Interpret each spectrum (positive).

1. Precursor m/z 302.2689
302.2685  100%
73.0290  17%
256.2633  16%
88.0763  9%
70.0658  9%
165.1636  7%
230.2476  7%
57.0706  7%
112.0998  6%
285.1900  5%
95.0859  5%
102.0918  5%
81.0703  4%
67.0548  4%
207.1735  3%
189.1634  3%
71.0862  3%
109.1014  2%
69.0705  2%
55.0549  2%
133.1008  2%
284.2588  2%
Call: Best ion formula, uncertain: C17H36NO3+. RT 7.3 min.
Peak formulas, by exact mass: 302.2685 C17H36NO3+ (precursor) | 284.2588 C17H34NO2+ (H2O lost) | 189.1634 C14H21+ | 165.1636 C12H21+ | 133.1008 C10H13+ | 109.1014 C8H13+ | 102.0918 C5H12NO+ | 95.0859 C7H11+ | 88.0763 C4H10NO+ | 81.0703 C6H9+ | 73.0290 C3H5O2+ | 71.0862 C5H11+ | 70.0658 C4H8N+ | 69.0705 C5H9+ | 67.0548 C5H7+ | 57.0706 C4H9+ | 55.0549 C4H7+

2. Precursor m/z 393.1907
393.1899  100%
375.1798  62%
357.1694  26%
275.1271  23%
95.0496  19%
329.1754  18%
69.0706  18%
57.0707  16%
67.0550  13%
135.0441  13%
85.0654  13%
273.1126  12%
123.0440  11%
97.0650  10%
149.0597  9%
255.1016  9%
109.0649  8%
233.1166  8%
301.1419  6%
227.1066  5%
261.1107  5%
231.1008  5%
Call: Likely formula C21H28O7 ([M+H]+, ion C21H29O7+). RT 7.3 min.
Peak formulas, by exact mass: 393.1899 C21H29O7+ (precursor) | 329.1754 C20H25O4+ (CH2O2 + H2O lost) | 273.1126 C16H17O4+ | 227.1066 C15H15O2+ | 149.0597 C9H9O2+ | 135.0441 C8H7O2+ | 123.0440 C7H7O2+ | 109.0649 C7H9O+ | 97.0650 C6H9O+ | 95.0496 C6H7O+ | 85.0654 C5H9O+ | 69.0706 C5H9+ | 67.0550 C5H7+ | 57.0707 C4H9+

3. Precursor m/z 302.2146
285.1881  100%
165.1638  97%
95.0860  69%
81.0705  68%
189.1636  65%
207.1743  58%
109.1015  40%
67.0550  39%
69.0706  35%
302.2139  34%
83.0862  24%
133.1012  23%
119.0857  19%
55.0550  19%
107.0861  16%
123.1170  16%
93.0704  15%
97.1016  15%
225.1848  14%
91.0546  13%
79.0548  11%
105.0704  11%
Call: Best ion formula, uncertain: C16H32NO2S+. RT 7.3 min.
Peak formulas, by exact mass: 302.2139 C16H32NO2S+ (precursor) | 225.1848 C14H25O2+ (C2H7NS lost) | 207.1743 C14H23O+ (C2H9NOS lost) | 189.1636 C14H21+ | 165.1638 C12H21+ | 133.1012 C10H13+ | 123.1170 C9H15+ | 119.0857 C9H11+ | 109.1015 C8H13+ | 107.0861 C8H11+ | 105.0704 C8H9+ | 97.1016 C7H13+ | 95.0860 C7H11+ | 93.0704 C7H9+ | 91.0546 C7H7+ | 83.0862 C6H11+ | 81.0705 C6H9+ | 79.0548 C6H7+ | 69.0706 C5H9+ | 67.0550 C5H7+ | 55.0550 C4H7+

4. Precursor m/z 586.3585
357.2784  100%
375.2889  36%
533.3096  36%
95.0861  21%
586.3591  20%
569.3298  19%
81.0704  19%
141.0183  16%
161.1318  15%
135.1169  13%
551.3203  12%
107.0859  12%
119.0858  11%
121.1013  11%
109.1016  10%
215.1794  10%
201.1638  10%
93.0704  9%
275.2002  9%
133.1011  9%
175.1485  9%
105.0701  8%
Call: The ion is C30H52NO10+. RT 7.3 min.

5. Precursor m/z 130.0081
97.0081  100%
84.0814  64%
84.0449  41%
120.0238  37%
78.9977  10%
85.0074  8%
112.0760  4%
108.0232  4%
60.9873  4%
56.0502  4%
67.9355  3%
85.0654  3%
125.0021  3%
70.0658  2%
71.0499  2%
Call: Reads as aluminium adduct ion (AlC3H5NO3+). RT 7.3 min.

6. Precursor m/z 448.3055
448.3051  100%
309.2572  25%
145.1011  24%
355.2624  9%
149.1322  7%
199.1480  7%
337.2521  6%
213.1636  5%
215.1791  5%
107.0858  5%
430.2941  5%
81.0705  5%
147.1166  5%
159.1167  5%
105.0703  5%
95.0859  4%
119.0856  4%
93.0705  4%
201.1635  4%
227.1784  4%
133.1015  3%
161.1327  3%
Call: Likely formula C26H41NO5 ([M+H]+, ion C26H42NO5+). Class: Steroids and steroid derivatives. RT 7.3 min.
Peak formulas, by exact mass: 448.3051 C26H42NO5+ (precursor) | 213.1636 C16H21+ | 201.1635 C15H21+ | 199.1480 C15H19+ | 161.1327 C12H17+ | 159.1167 C12H15+ | 149.1322 C11H17+ | 147.1166 C11H15+ | 145.1011 C11H13+ | 133.1015 C10H13+ | 119.0856 C9H11+ | 107.0858 C8H11+ | 105.0703 C8H9+ | 95.0859 C7H11+ | 93.0705 C7H9+ | 81.0705 C6H9+
Possible structures for C26H41NO5 [M+H]+ (probability): CC(CCC(=O)NCC(=O)O)C1CCC2C3CCC4CC(O)CCC4(C)C3CC(=O)C12C (in silico) (0.14) | CC(CCC(=O)O)C1CCC2C3CCC4CC(NCC(=O)O)CCC4(C)C3CC(=O)C12C (in silico) (0.03) | none of these (0.83)

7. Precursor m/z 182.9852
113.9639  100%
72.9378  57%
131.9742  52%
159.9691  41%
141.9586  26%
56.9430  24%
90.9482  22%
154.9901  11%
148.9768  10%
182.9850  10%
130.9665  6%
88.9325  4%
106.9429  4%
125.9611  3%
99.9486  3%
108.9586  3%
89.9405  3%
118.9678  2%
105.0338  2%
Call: Reads as inorganic or metal-containing ion. RT 7.3 min.

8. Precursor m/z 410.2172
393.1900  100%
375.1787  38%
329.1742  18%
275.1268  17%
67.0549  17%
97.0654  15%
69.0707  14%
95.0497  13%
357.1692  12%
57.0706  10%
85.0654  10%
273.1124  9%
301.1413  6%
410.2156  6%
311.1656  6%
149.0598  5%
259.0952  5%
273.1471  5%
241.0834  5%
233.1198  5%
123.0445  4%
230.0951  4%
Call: Likely formula C21H28O7 ([M+NH4]+, ion C21H32NO7+). RT 7.3 min.

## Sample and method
Source: Homo sapiens
Study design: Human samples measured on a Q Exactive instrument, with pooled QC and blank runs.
Method: Q Exactive
Title: data grenoble-08-06-2020-blabla
